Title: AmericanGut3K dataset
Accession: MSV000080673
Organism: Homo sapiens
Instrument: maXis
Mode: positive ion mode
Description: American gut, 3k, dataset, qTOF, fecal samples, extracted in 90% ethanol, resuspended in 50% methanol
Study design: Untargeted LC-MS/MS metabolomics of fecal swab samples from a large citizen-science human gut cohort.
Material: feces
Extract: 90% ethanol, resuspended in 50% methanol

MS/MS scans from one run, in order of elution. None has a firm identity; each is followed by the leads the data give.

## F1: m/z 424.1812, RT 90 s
ABUNDANT (>30%): 406.170 [C17H28NO10+ loss of H2O]
LESS ABUNDANT (10-30%): 196.095 [C10H14NO3+] 208.095 [C11H14NO3+] 226.107 [C11H16NO4+] 244.115 [C11H18NO5+] 407.175
LOW ABUNDANCE (<10%): 100.076 [C5H10NO+]
Annotation: C17H30NO11+; most likely C17H29NO11 as [M+H]+. No structure assigned. A better scan would help confirm this. Estimated probability 0.88.

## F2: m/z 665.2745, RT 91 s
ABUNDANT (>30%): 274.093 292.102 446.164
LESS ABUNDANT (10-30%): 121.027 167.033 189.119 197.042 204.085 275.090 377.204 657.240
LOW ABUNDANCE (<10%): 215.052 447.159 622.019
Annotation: Candidate ion formulas, none certain: C28H45N2O16+ (85% of fragment height).

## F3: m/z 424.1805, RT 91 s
ABUNDANT (>30%): 208.096 [C11H14NO3+] 406.169 [C17H28NO10+ loss of H2O]
LESS ABUNDANT (10-30%): 100.074 [C5H10NO+] 196.095 [C10H14NO3+] 226.105 [C11H16NO4+] 244.118 [C11H18NO5+] 407.174
LOW ABUNDANCE (<10%): 112.075 [C6H10NO+] 164.069 [C9H10NO2+] 209.100
Annotation: C17H30NO11+; most likely C17H29NO11 as [M+H]+. No structure assigned. A better scan would help confirm this. Estimated probability 0.85.

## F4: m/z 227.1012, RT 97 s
ABUNDANT (>30%): 116.070 [C5H10NO2+] 209.090 [C10H13N2O3+ loss of H2O] 227.102 [precursor]
LESS ABUNDANT (10-30%): 84.044 [C4H6NO+] 181.096 [C9H13N2O2+ loss of CH2O2]
LOW ABUNDANCE (<10%): 117.071 163.937 182.098 210.090
Annotation: C10H15N2O4+; most likely C10H14N2O4 as [M+H]+. No structure assigned. Estimated probability 0.80.

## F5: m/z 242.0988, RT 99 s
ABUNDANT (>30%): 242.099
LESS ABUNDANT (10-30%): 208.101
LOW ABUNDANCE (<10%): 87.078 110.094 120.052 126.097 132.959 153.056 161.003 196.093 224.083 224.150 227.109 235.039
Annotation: The ion is C9H17NNaO5+. Another ion of the same compound would help confirm this.

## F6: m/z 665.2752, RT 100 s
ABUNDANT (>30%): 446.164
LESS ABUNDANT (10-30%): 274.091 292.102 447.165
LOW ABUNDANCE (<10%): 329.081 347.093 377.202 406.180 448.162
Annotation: Candidate ion formulas, none certain: C28H45N2O16+ (97% of fragment height).

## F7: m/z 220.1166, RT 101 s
ABUNDANT (>30%): 90.055 [C3H8NO2+] 202.106 [C9H16NO4+ loss of H2O] 220.117 [precursor]
LESS ABUNDANT (10-30%): 116.034 [C4H6NO3+] 184.095 [C9H14NO3+ loss of 2 H2O]
LOW ABUNDANCE (<10%): 85.068 95.047 124.073 160.099 174.115 190.117 191.003 203.026 205.096
Annotation: [M+H]+ of C9H17NO5, probably pantothenic acid, CC(C)(CO)C(O)C(=O)NCCC(=O)O. A better scan would help confirm this. Estimated probability 0.85.
Candidates for C9H17NO5 [M+H]+, with the chance of each: pantothenic acid, CC(C)(CO)C(O)C(=O)NCCC(=O)O: 85%; none of these: 15%

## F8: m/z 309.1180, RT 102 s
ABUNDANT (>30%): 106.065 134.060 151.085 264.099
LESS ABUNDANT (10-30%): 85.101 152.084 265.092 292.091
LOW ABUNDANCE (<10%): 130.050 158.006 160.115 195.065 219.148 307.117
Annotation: Losses from the precursor: NH3 to 292.091. By mass alone: 130.050 C5H8NO3+, 106.065 C7H8N+, 85.101 C6H13+.

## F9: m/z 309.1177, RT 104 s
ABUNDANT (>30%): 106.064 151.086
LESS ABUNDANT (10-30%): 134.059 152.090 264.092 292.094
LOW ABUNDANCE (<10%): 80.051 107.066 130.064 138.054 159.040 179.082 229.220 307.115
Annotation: By mass alone: 130.064 C9H8N+, 106.064 C7H8N+.

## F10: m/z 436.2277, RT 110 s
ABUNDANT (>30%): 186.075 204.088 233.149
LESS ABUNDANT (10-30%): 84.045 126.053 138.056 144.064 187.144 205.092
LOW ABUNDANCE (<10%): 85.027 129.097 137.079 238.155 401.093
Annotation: Losses from the precursor: C8H13NO5 to 233.149. By mass alone: 144.064 C6H10NO3+.

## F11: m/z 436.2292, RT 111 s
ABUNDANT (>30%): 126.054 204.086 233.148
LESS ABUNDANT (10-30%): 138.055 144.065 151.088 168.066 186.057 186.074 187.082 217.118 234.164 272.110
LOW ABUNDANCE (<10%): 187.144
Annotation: Losses from the precursor: C8H13NO5 to 233.148. By mass alone: 144.065 C6H10NO3+, 138.055 C7H8NO2+.

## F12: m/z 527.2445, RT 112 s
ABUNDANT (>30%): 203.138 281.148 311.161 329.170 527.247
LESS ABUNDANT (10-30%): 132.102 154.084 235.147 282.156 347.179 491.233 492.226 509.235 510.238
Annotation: Losses from the precursor: C6H12O6 to 347.179, C12H20O10 to 203.138. By mass alone: 132.102 C6H14NO2+.

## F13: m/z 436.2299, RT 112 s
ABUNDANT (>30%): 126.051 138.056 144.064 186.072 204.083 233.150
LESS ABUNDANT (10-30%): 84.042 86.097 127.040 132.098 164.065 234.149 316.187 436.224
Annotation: Losses from the precursor: C8H13NO5 to 233.150.

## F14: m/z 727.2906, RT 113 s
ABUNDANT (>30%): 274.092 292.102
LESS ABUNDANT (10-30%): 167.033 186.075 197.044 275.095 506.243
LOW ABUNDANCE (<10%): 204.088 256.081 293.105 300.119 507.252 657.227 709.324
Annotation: No confident match or formula.

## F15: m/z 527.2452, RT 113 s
ABUNDANT (>30%): 154.085 [C8H12NO2+] 203.141 [C14H19O+] 281.147 [C14H21N2O4+] 282.153 311.159 329.169 [C15H25N2O6+] 491.221 [C21H35N2O11+ loss of 2 H2O] 527.244 [precursor]
LESS ABUNDANT (10-30%): 274.093 [C14H14N2O4+•] 312.155 [C16H24O6+•] 347.179 [C15H27N2O7+] 492.223 509.242 510.237 [C21H38N2O12+•]
Annotation: C21H39N2O13+; most likely C21H38N2O13 as [M+H]+. No structure assigned. A better scan would help confirm this. Estimated probability 0.71.

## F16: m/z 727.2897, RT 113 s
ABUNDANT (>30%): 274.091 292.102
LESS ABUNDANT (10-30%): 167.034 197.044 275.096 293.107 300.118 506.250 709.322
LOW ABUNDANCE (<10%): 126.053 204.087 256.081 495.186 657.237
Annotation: Unassigned.

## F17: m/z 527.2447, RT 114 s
ABUNDANT (>30%): 281.148 [C14H21N2O4+] 491.222 [C21H35N2O11+ loss of 2 H2O] 527.245 [precursor]
LESS ABUNDANT (10-30%): 122.059 [C7H8NO+] 154.086 [C8H12NO2+] 203.136 [C9H19N2O3+] 282.149 329.171 [C20H25O4+] 509.235
LOW ABUNDANCE (<10%): 292.100 [C11H18NO8+] 311.160 330.173 347.182 [C20H27O5+] 492.232
Annotation: C21H39N2O13+; most likely C21H38N2O13 as [M+H]+. No structure assigned. Estimated probability 0.72.

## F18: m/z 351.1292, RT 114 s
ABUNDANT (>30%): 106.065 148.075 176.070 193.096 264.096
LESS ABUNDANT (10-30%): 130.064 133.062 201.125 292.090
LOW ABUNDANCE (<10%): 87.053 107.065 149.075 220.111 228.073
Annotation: Possibly a dimer of the ion at 176.070. By mass alone: 130.064 C9H8N+, 106.065 C7H8N+.

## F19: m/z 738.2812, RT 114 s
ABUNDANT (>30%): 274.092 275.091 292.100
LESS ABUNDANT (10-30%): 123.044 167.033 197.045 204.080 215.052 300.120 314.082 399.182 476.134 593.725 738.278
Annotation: By mass alone: 123.044 C7H7O2+. Candidate ion formulas, none certain: C31H48NO19+ (87% of fragment height).

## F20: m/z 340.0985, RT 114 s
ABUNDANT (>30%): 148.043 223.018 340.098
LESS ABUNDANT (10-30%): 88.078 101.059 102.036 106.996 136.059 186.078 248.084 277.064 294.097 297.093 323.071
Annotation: Losses from the precursor: NH3 to 323.071.

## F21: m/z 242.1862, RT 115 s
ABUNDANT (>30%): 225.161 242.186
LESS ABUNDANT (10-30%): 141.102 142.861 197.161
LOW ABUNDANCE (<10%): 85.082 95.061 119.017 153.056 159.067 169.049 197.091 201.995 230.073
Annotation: Tentative composition C12H24N3O2+.

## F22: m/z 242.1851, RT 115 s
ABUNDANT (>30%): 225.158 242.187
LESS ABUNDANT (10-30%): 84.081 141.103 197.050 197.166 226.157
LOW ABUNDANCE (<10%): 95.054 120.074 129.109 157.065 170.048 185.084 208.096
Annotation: By mass alone: 84.081 C5H10N+.

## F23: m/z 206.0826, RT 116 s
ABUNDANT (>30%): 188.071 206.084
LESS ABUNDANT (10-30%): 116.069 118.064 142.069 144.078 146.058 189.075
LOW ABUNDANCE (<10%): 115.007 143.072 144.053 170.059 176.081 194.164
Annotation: Losses from the precursor: H2O to 188.071. Candidate ion formulas, none certain: C11H12NO3+ (59% of fragment height). If right, neutral C11H11NO3, [M+H]+. If C11H12NO3+: fragments: 188.071 C11H10NO2+, 170.059 C11H8NO+, 146.058 C9H8NO+, 118.064 C8H8N+. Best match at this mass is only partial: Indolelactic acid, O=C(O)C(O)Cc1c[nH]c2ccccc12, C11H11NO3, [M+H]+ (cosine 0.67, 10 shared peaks).

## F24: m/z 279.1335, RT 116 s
ABUNDANT (>30%): 116.069 [C5H10NO2+] 136.075 [C8H10NO+] 279.134 [precursor]
LOW ABUNDANCE (<10%): 91.053 [C7H7+] 94.061 106.070 117.076 137.077 141.133 155.093 163.088 220.102 260.150 262.109
Annotation: Likely tyrosyl-proline, NC(Cc1ccc(O)cc1)C(=O)N1CCCC1C(=O)O or a close isomer (C14H18N2O4, [M+H]+). Estimated probability 0.74.
Candidates for C14H18N2O4 [M+H]+, with the chance of each: tyrosyl-proline, NC(Cc1ccc(O)cc1)C(=O)N1CCCC1C(=O)O: 45%; none of these: 55%

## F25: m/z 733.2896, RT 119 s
ABUNDANT (>30%): 274.091 [C11H16NO7+] 292.102 [C11H18NO8+]
LESS ABUNDANT (10-30%): 126.054 [C6H8NO2+] 167.033 [C8H7O4+] 197.043 [C9H9O5+] 204.086 [C8H14NO5+] 275.096 518.241 [C20H40NO14+] 721.323
LOW ABUNDANCE (<10%): 121.027 [C7H5O2+] 186.074 [C8H12NO4+] 256.083 293.103 722.336
Annotation: Tentative composition C28H49N2O20+. Estimated probability 0.55.

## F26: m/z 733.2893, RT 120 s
ABUNDANT (>30%): 274.092 292.101 [C11H18NO8+] 721.326
LESS ABUNDANT (10-30%): 121.028 [C7H5O2+] 167.034 186.074 [C8H12NO4+] 197.045 [C12H7NO2+•] 204.085 [C8H14NO5+] 256.077 275.095 518.247 [C23H38N2O11+•]
LOW ABUNDANCE (<10%): 293.105 495.182 722.328
Annotation: Tentative composition C28H49N2O20+. Estimated probability 0.55.

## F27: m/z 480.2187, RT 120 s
ABUNDANT (>30%): 230.138 [C11H20NO4+] 396.176 [C18H26N3O7+ loss of CH8O4] 444.195 [C19H30N3O9+ loss of 2 H2O] 462.209 480.220 [precursor]
LESS ABUNDANT (10-30%): 212.127 [C11H18NO3+] 279.129 283.091 397.179 408.174 [C19H26N3O7+ loss of H8O4] 426.191 [C17H32NO11+ loss of C2H2N2] 463.210
LOW ABUNDANCE (<10%): 248.146 [C11H22NO5+] 328.148 [C14H22N3O6+]
Annotation: C19H34N3O11+; most likely C19H33N3O11 as [M+H]+. No structure assigned. Estimated probability 0.79.
Candidates for C19H33N3O11 [M+H]+, with the chance of each: CC(C)CC(NCC(=O)C(O)C(O)C(O)CO)C(=O)NC(CC(=O)O)C(=O)NC(C)C(=O)O (in silico): 12%; none of these: 88%

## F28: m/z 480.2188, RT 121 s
ABUNDANT (>30%): 230.137 [C11H20NO4+] 396.176 [C18H26N3O7+ loss of CH8O4] 426.185 [C19H28N3O8+ loss of 3 H2O] 444.200 462.211 480.219 [precursor]
LESS ABUNDANT (10-30%): 164.105 [C10H14NO+] 194.115 [C11H16NO2+] 212.128 [C11H18NO3+] 279.133 283.091 397.179 408.175 [C19H26N3O7+ loss of H8O4] 427.193 [C19H29N3O8+•]
Annotation: C19H34N3O11+; most likely C19H33N3O11 as [M+H]+. No structure assigned. A better scan would help confirm this. Estimated probability 0.74.

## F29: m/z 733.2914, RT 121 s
ABUNDANT (>30%): 204.086 [C8H14NO5+] 274.089 [C11H16NO7+] 292.101 [C11H18NO8+]
LESS ABUNDANT (10-30%): 121.025 126.054 [C6H8NO2+] 151.039 [C8H7O3+] 179.034 [C9H7O4+] 186.073 [C8H12NO4+] 232.078 [C9H14NO6+] 275.096 [C8H19O10+] 495.189 [C17H35O16+] 518.242 [C20H40NO14+] 657.228 [C25H41N2O18+ loss of C3H8O2] 721.320
Annotation: Tentative composition C28H49N2O20+. Estimated probability 0.55.
